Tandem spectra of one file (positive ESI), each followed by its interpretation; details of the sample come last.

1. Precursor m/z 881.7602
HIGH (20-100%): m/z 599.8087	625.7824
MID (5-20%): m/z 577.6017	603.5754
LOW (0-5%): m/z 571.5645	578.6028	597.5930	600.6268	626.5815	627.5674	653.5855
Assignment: Composition C55H102NaO6+; not identified further. A better scan would help confirm this. Some main peaks are unassigned, so the spectrum may be mixed. Observed at 1694 s.

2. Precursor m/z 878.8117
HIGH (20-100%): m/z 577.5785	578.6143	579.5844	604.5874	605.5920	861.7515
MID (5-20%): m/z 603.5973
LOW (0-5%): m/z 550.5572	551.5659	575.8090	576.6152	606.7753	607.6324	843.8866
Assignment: Ion formula probably C55H106NO6+. What was isolated is the M+2 isotope of that ion. Observed at 1695 s.

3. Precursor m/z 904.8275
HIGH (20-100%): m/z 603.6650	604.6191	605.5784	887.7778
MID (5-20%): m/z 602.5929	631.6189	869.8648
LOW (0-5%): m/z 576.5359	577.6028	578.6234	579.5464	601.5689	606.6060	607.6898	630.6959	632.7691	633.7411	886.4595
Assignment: Ion formula probably C57H108NO6+. What was isolated is the M+2 isotope of that ion. Observed at 1699 s.

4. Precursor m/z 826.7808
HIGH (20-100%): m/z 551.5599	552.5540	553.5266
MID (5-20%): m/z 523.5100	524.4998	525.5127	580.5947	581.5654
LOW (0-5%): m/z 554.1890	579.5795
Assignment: Ion formula probably C51H102NO6+. What was isolated is the M+2 isotope of that ion. Observed at 1700 s.

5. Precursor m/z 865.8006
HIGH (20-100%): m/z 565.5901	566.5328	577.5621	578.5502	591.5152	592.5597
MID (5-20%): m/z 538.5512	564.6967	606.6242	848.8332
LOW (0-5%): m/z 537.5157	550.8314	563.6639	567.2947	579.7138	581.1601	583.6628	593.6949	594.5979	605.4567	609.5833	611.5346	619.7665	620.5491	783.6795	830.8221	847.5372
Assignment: Ion formula probably C53H105N2O6+. A better scan would help confirm this. Observed at 1701 s.

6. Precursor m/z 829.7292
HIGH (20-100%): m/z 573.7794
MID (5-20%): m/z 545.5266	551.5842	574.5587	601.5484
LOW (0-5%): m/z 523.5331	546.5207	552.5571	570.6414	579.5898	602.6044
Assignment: Composition C51H98NaO6+; not identified further. A better scan would help confirm this. Some main peaks are unassigned, so the spectrum may be mixed. Observed at 1702 s.

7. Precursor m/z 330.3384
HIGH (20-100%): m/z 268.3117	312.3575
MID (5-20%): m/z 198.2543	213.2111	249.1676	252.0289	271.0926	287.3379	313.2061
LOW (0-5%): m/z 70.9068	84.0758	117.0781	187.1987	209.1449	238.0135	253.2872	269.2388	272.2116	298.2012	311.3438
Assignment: Ion formula probably C20H44NO2+. Some main peaks are unassigned, so the spectrum may be mixed. Observed at 1704 s.

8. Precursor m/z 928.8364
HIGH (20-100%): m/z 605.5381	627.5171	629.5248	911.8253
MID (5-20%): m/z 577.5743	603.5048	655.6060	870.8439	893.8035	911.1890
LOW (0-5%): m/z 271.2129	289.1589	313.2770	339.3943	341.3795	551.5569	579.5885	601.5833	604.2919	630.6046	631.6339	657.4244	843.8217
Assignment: Ion formula probably C59H110NO6+. Observed at 1706 s.

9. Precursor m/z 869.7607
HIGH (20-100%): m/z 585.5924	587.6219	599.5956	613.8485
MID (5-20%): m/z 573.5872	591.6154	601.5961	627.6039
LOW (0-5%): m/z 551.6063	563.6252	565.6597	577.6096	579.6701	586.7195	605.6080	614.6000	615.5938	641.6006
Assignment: Ion formula probably C56H101O6+. A better scan would help confirm this. Observed at 1712 s.

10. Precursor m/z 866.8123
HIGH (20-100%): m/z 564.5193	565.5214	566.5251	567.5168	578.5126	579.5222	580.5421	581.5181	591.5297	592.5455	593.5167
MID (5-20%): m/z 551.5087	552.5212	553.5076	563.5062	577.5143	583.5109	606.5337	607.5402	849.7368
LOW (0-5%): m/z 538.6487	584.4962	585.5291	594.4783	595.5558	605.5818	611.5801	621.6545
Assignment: Ion formula probably C54H106NO6+. What was isolated is the M+2 isotope of that ion. Observed at 1713 s.

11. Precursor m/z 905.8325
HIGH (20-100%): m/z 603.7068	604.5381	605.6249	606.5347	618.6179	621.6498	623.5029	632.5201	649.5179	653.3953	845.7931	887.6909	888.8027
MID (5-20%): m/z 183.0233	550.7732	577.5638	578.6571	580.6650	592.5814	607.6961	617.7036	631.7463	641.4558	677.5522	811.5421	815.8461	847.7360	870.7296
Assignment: Ion formula probably C56H109N2O6+. This ion alone may not settle the call. Observed at 1713 s.

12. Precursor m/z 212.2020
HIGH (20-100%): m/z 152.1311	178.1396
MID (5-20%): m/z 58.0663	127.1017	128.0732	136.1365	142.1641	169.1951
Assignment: Ion formula probably C13H26NO+. Some main peaks are unassigned, so the spectrum may be mixed. Observed at 1714 s.

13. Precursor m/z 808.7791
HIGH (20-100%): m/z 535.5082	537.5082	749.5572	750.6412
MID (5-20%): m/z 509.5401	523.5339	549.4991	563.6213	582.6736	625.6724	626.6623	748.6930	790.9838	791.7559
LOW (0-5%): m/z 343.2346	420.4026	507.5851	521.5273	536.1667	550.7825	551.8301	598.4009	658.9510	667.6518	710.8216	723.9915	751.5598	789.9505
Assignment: Ion C51H102NO5+, likely [M+NH4]+ of C51H98O5; structure open. Observed at 1717 s.

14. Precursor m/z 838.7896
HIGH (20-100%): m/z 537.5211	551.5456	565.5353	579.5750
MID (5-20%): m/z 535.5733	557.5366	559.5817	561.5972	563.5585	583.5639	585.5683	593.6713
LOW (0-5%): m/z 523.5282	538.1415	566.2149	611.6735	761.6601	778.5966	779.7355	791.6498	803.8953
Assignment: Composition C52H104NO6+; not identified further. A better scan would help confirm this. Observed at 1718 s.

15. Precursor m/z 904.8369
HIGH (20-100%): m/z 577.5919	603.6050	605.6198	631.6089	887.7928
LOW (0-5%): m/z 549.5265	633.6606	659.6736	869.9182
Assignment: Ion formula probably C57H110NO6+. A better scan would help confirm this. Observed at 1719 s.

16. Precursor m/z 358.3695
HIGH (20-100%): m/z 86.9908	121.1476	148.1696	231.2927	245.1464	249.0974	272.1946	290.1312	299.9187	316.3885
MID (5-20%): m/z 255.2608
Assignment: Ion formula probably C22H48NO2+. Observed at 1720 s.

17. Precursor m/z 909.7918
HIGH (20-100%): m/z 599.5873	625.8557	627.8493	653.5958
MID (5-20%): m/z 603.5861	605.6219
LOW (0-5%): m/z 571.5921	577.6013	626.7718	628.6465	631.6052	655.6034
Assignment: Composition C57H106NaO6+; not identified further. A better scan would help confirm this. Some main peaks are unassigned, so the spectrum may be mixed. Observed at 1721 s.

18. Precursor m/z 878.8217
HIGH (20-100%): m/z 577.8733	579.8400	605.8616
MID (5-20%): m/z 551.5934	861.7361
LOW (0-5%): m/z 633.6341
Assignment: Ion formula probably C55H108NO6+. Some main peaks are unassigned, so the spectrum may be mixed. Observed at 1721 s.

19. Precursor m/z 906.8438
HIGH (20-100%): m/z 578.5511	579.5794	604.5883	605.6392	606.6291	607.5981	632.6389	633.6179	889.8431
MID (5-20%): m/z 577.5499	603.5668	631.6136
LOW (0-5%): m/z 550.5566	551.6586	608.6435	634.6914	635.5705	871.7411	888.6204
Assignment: Composition C57H110NO6+; not identified further. What was isolated is the M+2 isotope of that ion. Observed at 1722 s.

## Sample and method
Species: Homo sapiens
Instrument: LTQ Orbitrap Velos
Strain: HEK293T
Material: cells
Time: 48 h
Treatment: viral protein S plasmid
Study: A global lipid map reveals host dependency factors conserved across SARS-CoV-2 variants
Keywords: SARS-CoV-2, coronavirus, COVID-19, lipidomics, triacylglycerol, lipid droplets
